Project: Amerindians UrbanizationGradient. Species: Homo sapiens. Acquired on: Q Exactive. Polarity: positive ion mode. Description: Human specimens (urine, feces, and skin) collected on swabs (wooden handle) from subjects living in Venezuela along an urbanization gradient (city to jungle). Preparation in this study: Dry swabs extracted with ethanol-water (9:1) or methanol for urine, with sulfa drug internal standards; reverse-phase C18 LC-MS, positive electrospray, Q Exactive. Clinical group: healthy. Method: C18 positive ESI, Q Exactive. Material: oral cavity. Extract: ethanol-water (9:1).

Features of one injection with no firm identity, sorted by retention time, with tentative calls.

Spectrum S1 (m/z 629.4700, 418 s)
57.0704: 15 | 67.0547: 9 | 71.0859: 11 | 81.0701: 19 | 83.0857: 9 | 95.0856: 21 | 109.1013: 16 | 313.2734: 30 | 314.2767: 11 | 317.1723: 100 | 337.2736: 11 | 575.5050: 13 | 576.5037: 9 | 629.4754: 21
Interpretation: By mass alone: 109.1013 C8H13+, 95.0856 C7H11+, 83.0857 C6H11+, 81.0701 C6H9+, 71.0859 C5H11+, 67.0547 C5H7+, 57.0704 C4H9+.

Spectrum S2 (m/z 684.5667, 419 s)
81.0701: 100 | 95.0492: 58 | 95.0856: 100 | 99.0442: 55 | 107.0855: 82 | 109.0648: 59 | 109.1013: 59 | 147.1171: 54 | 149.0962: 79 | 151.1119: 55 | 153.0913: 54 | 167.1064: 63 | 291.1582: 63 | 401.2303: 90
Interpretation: By mass alone: 151.1119 C10H15O+, 149.0962 C10H13O+, 147.1171 C11H15+, 109.1013 C8H13+, 107.0855 C8H11+, 99.0442 C5H7O2+, 95.0856 C7H11+, 95.0492 C6H7O+, 81.0701 C6H9+.

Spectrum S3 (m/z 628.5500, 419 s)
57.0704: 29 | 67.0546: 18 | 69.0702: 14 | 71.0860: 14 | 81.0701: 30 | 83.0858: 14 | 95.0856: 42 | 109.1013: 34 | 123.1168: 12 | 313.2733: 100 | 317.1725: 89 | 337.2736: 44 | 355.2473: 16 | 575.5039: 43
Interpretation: By mass alone: 123.1168 C9H15+, 109.1013 C8H13+, 95.0856 C7H11+, 83.0858 C6H11+, 81.0701 C6H9+, 71.0860 C5H11+, 69.0702 C5H9+, 67.0546 C5H7+, 57.0704 C4H9+.

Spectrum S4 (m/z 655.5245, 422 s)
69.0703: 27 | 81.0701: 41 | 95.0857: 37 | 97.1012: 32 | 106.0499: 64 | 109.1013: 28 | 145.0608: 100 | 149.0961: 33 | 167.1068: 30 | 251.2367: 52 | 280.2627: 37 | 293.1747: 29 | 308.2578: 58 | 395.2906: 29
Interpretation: C37H71N2O7+; most likely C37H70N2O7 as [M+H]+. No structure assigned. Confidence 0.94.
Peaks:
395.2906 C22H39N2O4+
308.2578 C19H34NO2+
293.1747 C17H25O4+
280.2627 C18H34NO+
251.2367 C17H31O+
167.1068 C10H15O2+
149.0961 C10H13O+
145.0608 C5H9N2O3+
109.1013 C8H13+
106.0499 C3H8NO3+
97.1012 C7H13+
95.0857 C7H11+
81.0701 C6H9+
69.0703 C5H9+
Structure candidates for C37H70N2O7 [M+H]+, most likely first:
CC(C)CCCCCCCCCCCC(=O)OC(CCCCCCCCCCCC(C)C)CC(=O)NCC(=O)NC(CO)C(=O)O 0.30
NAGlySer 15:0/17:0, CCCCCCCCCCCCCCC(=O)OC(CCCCCCCC)CCCCCCCC(=O)NCC(=O)NC(CO)C(=O)O 0.03
something else 0.67

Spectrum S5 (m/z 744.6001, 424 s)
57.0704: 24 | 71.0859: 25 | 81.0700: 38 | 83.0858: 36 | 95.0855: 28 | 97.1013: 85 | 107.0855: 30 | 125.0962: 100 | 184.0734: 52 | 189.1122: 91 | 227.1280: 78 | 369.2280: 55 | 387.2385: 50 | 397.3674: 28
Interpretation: Formula candidates: C42H82NO9+ (score 0.65, explains 100%). The first would be C42H81NO9 as [M+H]+. Under C42H82NO9+: peaks explained: 397.3674 C25H49O3+, 387.2385 C20H35O7+, 369.2280 C20H33O6+, 227.1280 C12H19O4+, 189.1122 C9H17O4+, 107.0855 C8H11+, 97.1013 C7H13+, 95.0855 C7H11+, 83.0858 C6H11+, 81.0700 C6H9+, 71.0859 C5H11+, 57.0704 C4H9+.

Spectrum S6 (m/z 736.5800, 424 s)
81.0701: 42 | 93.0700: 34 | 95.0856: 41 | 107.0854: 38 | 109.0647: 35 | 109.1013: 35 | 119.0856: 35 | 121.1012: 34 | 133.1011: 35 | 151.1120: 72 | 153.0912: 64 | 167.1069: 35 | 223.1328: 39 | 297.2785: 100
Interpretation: By mass alone: 151.1120 C10H15O+, 119.0856 C9H11+, 109.1013 C8H13+, 107.0854 C8H11+, 95.0856 C7H11+, 93.0700 C7H9+, 81.0701 C6H9+.

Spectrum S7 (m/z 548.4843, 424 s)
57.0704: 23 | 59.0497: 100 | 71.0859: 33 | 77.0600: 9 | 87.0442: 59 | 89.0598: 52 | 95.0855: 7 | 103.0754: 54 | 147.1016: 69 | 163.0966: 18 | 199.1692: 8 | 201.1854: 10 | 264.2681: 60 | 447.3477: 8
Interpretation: By mass alone: 147.1016 C7H15O3+, 103.0754 C5H11O2+, 95.0855 C7H11+, 89.0598 C4H9O2+, 87.0442 C4H7O2+, 77.0600 C3H9O2+, 71.0859 C5H11+, 59.0497 C3H7O+, 57.0704 C4H9+.

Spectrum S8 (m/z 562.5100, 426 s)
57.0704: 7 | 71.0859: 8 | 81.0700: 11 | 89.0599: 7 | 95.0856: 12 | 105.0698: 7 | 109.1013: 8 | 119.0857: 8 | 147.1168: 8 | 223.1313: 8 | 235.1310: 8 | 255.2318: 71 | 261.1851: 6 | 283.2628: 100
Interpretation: By mass alone: 147.1168 C11H15+, 119.0857 C9H11+, 109.1013 C8H13+, 105.0698 C8H9+, 95.0856 C7H11+, 89.0599 C4H9O2+, 81.0700 C6H9+, 71.0859 C5H11+, 57.0704 C4H9+.
